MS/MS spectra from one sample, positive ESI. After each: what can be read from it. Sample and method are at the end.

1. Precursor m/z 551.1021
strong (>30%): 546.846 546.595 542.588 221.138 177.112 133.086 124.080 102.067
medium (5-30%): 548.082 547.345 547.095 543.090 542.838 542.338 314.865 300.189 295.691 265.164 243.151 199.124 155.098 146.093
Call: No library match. Candidate ion formulas, none certain: C17H28O18P+ (50% of fragment height). Elutes at 5.4 min.

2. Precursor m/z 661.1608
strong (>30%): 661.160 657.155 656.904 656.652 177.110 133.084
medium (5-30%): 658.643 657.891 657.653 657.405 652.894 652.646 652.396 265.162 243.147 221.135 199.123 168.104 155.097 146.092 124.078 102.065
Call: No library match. Formula: undetermined. Low-mass fragments fit 102.065 C3H8N3O+. Elutes at 5.6 min.

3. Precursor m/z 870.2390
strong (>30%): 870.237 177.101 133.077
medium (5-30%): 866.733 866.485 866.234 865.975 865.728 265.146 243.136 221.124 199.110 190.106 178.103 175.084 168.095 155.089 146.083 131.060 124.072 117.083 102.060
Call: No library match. Formula: undetermined. Elutes at 5.8 min.

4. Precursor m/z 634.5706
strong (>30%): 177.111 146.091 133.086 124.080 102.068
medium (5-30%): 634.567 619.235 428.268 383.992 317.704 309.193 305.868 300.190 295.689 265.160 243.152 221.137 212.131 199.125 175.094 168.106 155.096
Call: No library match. Formula: undetermined. Elutes at 6.1 min.

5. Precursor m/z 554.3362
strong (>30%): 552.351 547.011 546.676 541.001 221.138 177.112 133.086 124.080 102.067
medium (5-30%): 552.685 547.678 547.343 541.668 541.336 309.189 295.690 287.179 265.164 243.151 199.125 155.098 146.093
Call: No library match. Formula: undetermined. Elutes at 5.2 min.

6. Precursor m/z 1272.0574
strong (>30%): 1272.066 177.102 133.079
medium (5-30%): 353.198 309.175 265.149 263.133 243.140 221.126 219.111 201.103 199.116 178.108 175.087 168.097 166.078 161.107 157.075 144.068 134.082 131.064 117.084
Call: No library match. Formula: undetermined. Low-mass fragments fit 161.107 C10H13N2+, 157.075 C10H9N2+. Elutes at 5.8 min.

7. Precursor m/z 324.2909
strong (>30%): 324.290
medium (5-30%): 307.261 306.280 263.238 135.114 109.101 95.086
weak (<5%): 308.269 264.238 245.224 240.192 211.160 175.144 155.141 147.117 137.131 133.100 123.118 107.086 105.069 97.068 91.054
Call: C20H38NO2+; most likely C20H37NO2 as [M+H]+. No structure assigned. This scan alone may not settle the call. Confidence 0.87. Elutes at 8.8 min.
Annotated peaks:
324.290 C20H38NO2+ (precursor)
307.261 C20H35O2+ loss of NH3
306.280 C20H36NO+ loss of H2O
263.238 C18H31O+ loss of C2H7NO
147.117 C11H15+
109.101 C8H13+
107.086 C8H11+
95.086 C7H11+
91.054 C7H7+

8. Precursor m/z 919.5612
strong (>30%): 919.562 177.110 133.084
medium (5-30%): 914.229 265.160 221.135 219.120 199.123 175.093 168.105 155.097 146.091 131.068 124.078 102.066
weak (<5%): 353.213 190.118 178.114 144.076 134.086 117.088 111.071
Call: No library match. Formula: undetermined. Low-mass fragments fit 144.076 C5H10N3O2+, 102.066 C3H8N3O+. Elutes at 5.6 min.

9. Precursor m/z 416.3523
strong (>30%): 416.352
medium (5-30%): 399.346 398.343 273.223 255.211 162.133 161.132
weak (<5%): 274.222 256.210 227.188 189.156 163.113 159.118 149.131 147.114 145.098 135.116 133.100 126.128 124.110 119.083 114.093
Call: Tentative composition C27H46NO2+. This spectrum alone may not be enough to confirm it. Elutes at 6.1 min.

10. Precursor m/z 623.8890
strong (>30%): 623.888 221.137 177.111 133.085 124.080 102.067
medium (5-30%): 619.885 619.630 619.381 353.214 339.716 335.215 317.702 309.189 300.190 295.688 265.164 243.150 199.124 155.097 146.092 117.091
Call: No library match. Formula: undetermined. Low-mass fragments fit 117.091 C6H13O2+. Elutes at 5.5 min.

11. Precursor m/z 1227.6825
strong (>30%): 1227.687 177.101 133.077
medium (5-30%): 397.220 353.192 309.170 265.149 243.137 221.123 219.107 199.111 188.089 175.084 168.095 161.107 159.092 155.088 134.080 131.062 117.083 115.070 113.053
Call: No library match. Formula: undetermined. Low-mass fragments fit 161.107 C10H13N2+, 159.092 C10H11N2+. Elutes at 5.8 min.

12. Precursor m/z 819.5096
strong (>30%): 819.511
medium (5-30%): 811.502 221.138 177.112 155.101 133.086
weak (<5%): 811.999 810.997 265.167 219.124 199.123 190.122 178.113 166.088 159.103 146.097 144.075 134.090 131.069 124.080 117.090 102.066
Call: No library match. Formula: undetermined. Elutes at 5.2 min.

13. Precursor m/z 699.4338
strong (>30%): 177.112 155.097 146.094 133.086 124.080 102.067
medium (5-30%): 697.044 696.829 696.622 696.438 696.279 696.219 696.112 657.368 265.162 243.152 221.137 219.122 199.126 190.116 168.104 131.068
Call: [M+H]+ of C34H66O12S; probably CCCCCCCCC=CCCCCCCCCOCCOCCOCCOCCOCCOCCOCCOC(=O)CS(=O)(=O)O or a near isomer. Confidence 0.73. Elutes at 6.0 min.
Structure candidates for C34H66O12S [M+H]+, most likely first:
CCCCCCCCC=CCCCCCCCCOCCOCCOCCOCCOCCOCCOCCOC(=O)CS(=O)(=O)O, p=73%
not listed, p=27%
Annotated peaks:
219.122 C10H19O5+

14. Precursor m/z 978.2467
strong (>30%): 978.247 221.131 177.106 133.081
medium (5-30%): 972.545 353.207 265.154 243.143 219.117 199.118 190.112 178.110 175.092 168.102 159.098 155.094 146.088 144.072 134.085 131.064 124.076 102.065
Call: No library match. Formula: undetermined. Low-mass fragments fit 102.065 C3H8N3O+. Elutes at 5.7 min.

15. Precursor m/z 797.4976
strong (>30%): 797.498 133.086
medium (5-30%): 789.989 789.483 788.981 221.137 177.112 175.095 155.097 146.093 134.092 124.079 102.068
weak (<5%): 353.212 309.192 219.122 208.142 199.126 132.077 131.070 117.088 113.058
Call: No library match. Formula: undetermined. Elutes at 5.2 min.

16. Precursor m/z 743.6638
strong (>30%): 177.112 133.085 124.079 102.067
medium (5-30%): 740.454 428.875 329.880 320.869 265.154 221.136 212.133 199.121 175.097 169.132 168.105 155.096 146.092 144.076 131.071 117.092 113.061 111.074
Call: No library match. Formula: undetermined. Low-mass fragments fit 144.076 C5H10N3O2+. Elutes at 6.0 min.

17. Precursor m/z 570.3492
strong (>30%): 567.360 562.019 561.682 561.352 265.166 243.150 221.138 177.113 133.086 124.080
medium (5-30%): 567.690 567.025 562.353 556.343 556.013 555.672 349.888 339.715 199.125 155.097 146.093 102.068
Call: Tentative composition C26H52NO12+. Some main peaks are unassigned, so the spectrum may be mixed. Elutes at 5.3 min.

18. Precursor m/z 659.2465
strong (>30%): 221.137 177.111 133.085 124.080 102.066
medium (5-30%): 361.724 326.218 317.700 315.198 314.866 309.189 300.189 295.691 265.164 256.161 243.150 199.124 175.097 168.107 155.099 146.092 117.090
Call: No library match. Formula: undetermined. Elutes at 6.0 min.

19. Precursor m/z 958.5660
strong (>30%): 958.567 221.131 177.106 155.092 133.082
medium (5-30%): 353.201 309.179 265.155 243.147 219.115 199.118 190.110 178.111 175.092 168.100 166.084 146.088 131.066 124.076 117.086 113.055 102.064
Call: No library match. Formula: undetermined. Elutes at 5.9 min.

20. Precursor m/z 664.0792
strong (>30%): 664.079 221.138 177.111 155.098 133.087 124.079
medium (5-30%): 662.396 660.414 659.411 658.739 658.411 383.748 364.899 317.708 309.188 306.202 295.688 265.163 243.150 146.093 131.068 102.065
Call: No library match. Formula: undetermined. Low-mass fragments fit 102.065 C3H8N3O+. Elutes at 5.4 min.

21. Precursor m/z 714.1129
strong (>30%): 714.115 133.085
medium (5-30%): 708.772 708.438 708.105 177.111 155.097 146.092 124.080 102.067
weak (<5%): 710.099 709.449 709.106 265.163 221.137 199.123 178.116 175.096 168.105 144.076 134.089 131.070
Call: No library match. Formula: undetermined. Low-mass fragments fit 144.076 C5H10N3O2+. Elutes at 5.4 min.

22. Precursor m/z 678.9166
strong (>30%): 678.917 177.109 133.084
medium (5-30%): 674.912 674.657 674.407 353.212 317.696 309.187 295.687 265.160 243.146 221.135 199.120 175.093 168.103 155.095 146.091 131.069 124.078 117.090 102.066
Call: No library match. Formula: undetermined. Low-mass fragments fit 168.103 C9H14NO2+, 102.066 C3H8N3O+. Elutes at 5.6 min.

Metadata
Sample origin: Homo sapiens
Acquired on: maXis
Study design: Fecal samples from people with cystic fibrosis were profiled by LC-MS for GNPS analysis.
Material: feces
Clinical group: cystic fibrosis
Title: CF Fecal study
